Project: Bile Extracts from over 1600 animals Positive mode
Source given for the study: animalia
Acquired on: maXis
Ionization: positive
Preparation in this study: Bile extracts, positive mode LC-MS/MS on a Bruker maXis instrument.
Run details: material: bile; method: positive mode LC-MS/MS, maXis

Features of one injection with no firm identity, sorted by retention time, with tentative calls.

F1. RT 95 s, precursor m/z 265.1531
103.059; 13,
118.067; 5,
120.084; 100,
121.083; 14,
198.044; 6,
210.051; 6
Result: Ion formula probably C14H21N2O3+. A better scan would help confirm this. Some main peaks are unassigned, so the spectrum may be mixed.

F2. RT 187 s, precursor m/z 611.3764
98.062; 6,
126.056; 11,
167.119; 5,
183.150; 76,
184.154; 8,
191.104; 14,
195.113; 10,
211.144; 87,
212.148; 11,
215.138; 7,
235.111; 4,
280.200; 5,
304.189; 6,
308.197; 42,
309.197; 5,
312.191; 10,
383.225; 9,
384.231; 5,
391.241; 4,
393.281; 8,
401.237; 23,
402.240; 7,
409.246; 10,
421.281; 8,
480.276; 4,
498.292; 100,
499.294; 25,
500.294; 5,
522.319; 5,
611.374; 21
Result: Ion formula probably C29H51N6O8+. Estimated probability 0.52.
Peak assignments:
98.062 = C5H8NO+
126.056 = C6H8NO2+
167.119 = C9H15N2O+
183.150 = C10H19N2O+
195.113 = C10H15N2O2+
211.144 = C11H19N2O2+
383.225 = C13H31N6O7+
391.241 = C18H35N2O7+
480.276 = C24H38N3O7+ (C5H13N3O lost)
498.292 = C23H40N5O7+ (C6H11NO lost)
522.319 = C27H44N3O7+ (C2H7N3O lost)
611.374 = C29H51N6O8+ precursor

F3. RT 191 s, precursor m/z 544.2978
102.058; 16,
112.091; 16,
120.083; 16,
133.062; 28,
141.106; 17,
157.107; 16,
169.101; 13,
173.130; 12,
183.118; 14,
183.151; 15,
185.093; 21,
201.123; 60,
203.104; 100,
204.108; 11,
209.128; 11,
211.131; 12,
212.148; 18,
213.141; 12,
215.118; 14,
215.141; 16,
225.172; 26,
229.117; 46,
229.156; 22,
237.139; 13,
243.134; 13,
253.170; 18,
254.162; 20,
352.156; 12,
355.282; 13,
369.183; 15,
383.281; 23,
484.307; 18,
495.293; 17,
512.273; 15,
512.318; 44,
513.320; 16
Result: Ion C24H42N5O9+, likely [M+H]+ of C24H41N5O9; structure open. A better scan would help confirm this. Estimated probability 0.78.
Peak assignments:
120.083 = C8H10N+
133.062 = C4H9N2O3+
157.107 = C6H13N4O+
169.101 = C13H13+
173.130 = C8H17N2O2+
183.118 = C14H15+
183.151 = C10H19N2O+
185.093 = C8H13N2O3+
201.123 = C9H17N2O3+
203.104 = C8H15N2O4+
209.128 = C11H17N2O2+
211.131 = C7H19N2O5+
213.141 = C14H17N2+
215.118 = C13H15N2O+
215.141 = C10H19N2O3+
225.172 = C11H21N4O+
229.156 = C11H21N2O3+
237.139 = C16H17N2+
243.134 = C11H19N2O4+
253.170 = C17H21N2+
355.282 = C21H39O4+ (C3H3N5O5 lost)
369.183 = C21H25N2O4+ (C3H17N3O5 lost)
512.273 = C23H38N5O8+ (CH4O lost)

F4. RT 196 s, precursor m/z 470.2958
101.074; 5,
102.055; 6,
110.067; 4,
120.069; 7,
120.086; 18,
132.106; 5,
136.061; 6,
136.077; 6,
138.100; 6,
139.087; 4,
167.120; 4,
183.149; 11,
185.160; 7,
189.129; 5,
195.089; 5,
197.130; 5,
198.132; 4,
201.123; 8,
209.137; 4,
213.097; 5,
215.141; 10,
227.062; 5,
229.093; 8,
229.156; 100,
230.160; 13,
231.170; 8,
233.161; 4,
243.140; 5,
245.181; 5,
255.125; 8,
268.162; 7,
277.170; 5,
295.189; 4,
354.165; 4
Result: Ion formula probably C22H40N5O6+. Another ion of the same compound would help confirm this. Estimated probability 0.53.
Peak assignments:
102.055 = C4H8NO2+
136.077 = C8H10NO+
139.087 = C7H11N2O+
167.120 = C9H15N2O+
183.149 = C10H19N2O+
189.129 = C13H17O+
197.130 = C10H17N2O2+
213.097 = C8H13N4O3+
215.141 = C10H19N2O3+
229.093 = C8H13N4O4+
229.156 = C11H21N2O3+
231.170 = C11H23N2O3+
233.161 = C9H21N4O3+
243.140 = C16H19O2+
268.162 = C8H22N5O5+
354.165 = C16H24N3O6+ (C6H16N2 lost)

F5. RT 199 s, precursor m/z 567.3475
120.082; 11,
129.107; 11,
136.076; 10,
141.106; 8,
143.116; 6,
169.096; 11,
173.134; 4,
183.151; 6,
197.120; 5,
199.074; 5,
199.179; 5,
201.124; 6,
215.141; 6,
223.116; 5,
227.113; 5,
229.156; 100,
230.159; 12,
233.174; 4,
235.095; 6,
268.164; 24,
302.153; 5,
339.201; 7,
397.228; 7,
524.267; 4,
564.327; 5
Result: Ion C27H47N6O7+, likely [M+H]+ of C27H46N6O7; structure open. A better scan would help confirm this. Estimated probability 0.85.
Peak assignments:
120.082 = C8H10N+
136.076 = C8H10NO+
173.134 = C13H17+
183.151 = C10H19N2O+
201.124 = C9H17N2O3+
229.156 = C11H21N2O3+

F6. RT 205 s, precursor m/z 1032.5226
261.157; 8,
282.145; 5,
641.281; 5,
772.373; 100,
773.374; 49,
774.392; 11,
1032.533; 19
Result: Ion formula probably C52H83NNaO14S2+. Another ion of the same compound would help confirm this. Estimated probability 0.84.

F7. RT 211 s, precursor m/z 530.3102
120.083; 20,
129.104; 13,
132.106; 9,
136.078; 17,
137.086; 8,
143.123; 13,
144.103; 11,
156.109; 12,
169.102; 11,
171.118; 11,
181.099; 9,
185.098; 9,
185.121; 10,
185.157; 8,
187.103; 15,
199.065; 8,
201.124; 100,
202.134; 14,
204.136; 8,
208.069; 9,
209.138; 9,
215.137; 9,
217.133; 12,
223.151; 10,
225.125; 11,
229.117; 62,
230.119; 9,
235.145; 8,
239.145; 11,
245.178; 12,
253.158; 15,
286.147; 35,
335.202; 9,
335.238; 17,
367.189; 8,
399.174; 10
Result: By mass alone: 129.104 C6H13N2O+.

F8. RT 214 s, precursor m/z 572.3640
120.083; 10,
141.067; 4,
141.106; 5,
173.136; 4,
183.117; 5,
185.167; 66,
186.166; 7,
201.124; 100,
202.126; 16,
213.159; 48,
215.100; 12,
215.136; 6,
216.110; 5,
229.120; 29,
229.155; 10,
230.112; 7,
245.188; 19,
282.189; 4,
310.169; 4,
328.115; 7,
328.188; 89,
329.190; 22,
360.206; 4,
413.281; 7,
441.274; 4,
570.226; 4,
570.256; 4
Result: Ion C27H50N5O8+, likely [M+H]+ of C27H49N5O8; structure open. Estimated probability 0.86.
Peak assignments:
120.083 = C8H10N+
141.067 = C6H9N2O2+
183.117 = C14H15+
185.167 = C10H21N2O+
201.124 = C9H17N2O3+
213.159 = C11H21N2O2+
215.100 = C4H15N4O6+
216.110 = C7H14N5O3+
229.120 = C10H17N2O4+
229.155 = C11H21N2O3+
245.188 = C12H25N2O3+
282.189 = C19H24NO+
328.115 = C13H18N3O7+
328.188 = C15H26N3O5+
360.206 = C17H30NO7+

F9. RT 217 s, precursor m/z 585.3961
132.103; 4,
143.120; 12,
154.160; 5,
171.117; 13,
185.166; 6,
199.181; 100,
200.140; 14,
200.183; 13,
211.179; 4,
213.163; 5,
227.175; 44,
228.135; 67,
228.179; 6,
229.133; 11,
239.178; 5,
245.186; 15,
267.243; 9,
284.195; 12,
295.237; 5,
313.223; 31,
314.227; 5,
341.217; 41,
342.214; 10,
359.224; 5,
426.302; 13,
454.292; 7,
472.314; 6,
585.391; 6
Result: Ion formula probably C28H53N6O7+. Estimated probability 0.65.
Peak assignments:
132.103 = C6H14NO2+
154.160 = C10H20N+
171.117 = C13H15+
185.166 = C10H21N2O+
199.181 = C11H23N2O+
200.140 = C9H18N3O2+
227.175 = C12H23N2O2+
228.135 = C10H18N3O3+
229.133 = C14H17N2O+
245.186 = C12H25N2O3+
267.243 = C16H31N2O+
342.214 = C15H28N5O4+
359.224 = C11H31N6O7+
454.292 = C23H40N3O6+ (C5H13N3O lost)

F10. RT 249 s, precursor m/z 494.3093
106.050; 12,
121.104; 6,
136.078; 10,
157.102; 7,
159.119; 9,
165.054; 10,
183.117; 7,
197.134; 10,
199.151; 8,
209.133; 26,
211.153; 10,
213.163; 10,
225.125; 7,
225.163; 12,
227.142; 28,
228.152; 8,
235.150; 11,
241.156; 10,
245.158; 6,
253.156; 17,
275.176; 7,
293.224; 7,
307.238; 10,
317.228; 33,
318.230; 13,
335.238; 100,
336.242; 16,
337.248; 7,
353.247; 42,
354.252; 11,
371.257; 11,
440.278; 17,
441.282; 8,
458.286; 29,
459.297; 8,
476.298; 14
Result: Mass differences fit H2O to 476.298, 2 H2O to 458.286, 3 H2O to 440.278. By mass alone: 106.050 C3H8NO3+. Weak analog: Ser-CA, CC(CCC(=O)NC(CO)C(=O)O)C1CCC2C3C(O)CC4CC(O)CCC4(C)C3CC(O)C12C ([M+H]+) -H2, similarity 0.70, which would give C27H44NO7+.

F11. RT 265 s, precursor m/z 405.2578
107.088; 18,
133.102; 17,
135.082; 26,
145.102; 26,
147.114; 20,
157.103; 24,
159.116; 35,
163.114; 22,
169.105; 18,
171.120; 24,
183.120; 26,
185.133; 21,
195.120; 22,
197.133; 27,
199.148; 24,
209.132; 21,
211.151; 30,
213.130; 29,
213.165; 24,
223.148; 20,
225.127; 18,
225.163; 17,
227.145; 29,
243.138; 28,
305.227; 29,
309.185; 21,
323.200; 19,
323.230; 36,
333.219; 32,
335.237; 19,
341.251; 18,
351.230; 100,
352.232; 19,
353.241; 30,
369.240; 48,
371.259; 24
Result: Mass differences fit 2 H2O to 369.240, 3 H2O to 351.230. Formula candidates: C19H37N2O7+ 0.18.

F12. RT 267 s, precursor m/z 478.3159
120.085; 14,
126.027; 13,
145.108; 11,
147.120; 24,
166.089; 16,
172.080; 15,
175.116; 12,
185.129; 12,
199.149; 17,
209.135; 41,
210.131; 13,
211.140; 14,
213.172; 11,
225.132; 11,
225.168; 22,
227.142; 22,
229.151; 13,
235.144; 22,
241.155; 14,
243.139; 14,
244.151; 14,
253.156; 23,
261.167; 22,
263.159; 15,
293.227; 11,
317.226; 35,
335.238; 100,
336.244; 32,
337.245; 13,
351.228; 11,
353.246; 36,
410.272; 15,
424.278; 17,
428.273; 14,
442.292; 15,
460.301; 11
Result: Ion formula probably C27H44NO6+. Class: Steroids and steroid derivatives. Estimated probability 0.66.
Peak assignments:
199.149 = C15H19+
209.135 = C16H17+
210.131 = C15H16N+
225.132 = C9H21O6+
227.142 = C16H19O+
243.139 = C16H19O2+
261.167 = C20H21+
317.226 = C24H29+ (C3H15NO6 lost)
335.238 = C24H31O+ (C3H13NO5 lost)
353.246 = C24H33O2+ (C3H11NO4 lost)
410.272 = C26H36NO3+ (CH8O3 lost)
442.292 = C27H40NO4+ (2 H2O lost)

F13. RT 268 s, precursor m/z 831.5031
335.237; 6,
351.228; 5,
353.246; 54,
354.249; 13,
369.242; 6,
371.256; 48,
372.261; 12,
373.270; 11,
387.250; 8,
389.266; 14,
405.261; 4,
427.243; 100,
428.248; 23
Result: [2M+Na]+ of C24H36O5; a weak lead is 3a-7,12-diketo-cholanic-acid, CC(CCC(=O)O)C1CCC2C3C(=O)CC4CC(O)CCC4(C)C3CC(=O)C12C or something close to it. Class: Steroids and steroid derivatives. Another ion of the same compound would help confirm this. Estimated probability 0.68.
Peak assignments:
351.228 = C22H32NaO2+
373.270 = C22H38NaO3+

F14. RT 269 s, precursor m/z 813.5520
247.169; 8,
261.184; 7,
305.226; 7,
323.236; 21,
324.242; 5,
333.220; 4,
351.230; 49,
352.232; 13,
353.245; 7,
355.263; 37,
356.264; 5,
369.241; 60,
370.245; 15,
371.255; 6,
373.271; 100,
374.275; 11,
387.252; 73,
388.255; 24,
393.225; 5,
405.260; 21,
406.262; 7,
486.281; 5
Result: Ion formula probably C48H77O10+. Estimated probability 0.71.
Peak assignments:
247.169 = C16H23O2+
261.184 = C17H25O2+
305.226 = C23H29+
323.236 = C23H31O+
333.220 = C24H29O+
351.230 = C24H31O2+
353.245 = C24H33O2+
355.263 = C24H35O2+
369.241 = C24H33O3+
373.271 = C24H37O3+
387.252 = C24H35O4+

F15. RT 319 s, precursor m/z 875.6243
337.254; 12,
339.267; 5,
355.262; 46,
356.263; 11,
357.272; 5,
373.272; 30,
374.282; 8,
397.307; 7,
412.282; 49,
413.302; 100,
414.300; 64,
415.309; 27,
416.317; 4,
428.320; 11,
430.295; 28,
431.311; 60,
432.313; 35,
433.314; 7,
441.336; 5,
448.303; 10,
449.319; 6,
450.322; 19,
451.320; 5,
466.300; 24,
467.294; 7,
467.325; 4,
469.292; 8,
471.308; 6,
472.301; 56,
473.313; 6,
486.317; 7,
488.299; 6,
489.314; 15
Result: Ion formula probably C50H87N2O10+. Another ion of the same compound would help confirm this. Estimated probability 0.54.
Peak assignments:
337.254 = C24H33O+
357.272 = C19H37N2O4+
414.300 = C26H40NO3+
416.317 = C26H42NO3+
428.320 = C27H42NO3+
430.295 = C26H40NO4+
432.313 = C26H42NO4+
472.301 = C35H38N+
488.299 = C28H42NO6+
489.314 = C24H45N2O8+

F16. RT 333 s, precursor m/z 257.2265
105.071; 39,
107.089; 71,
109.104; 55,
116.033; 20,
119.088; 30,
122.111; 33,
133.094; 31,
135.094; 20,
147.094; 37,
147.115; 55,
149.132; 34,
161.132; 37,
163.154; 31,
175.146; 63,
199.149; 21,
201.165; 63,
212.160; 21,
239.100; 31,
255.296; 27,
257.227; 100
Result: Ion formula probably C19H29+.
